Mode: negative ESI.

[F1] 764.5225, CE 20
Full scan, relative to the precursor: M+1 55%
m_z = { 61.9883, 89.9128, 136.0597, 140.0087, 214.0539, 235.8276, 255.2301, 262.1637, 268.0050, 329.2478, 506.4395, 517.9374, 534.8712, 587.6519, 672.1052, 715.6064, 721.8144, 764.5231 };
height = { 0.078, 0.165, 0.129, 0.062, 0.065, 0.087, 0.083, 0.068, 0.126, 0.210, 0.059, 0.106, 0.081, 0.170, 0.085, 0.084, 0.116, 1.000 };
Best ion formula, uncertain: C43H75NO8P-. Elutes at 8.8 min.

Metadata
Species named by the depositors: Mesocricetus auratus
Instrument: Agilent 6545 QTOF
Sample: chromatography: Reversed phase; Agilent InfinityLab Poroshell 120 EC-C18 (100 x 3mm,2.7um); material: Brain
Title: Advanced Lipidomics Using UHPLC-ESI-QTOF-MS/MS Reveals Novel Lipids in Hibernating Syrian Hamsters
Repository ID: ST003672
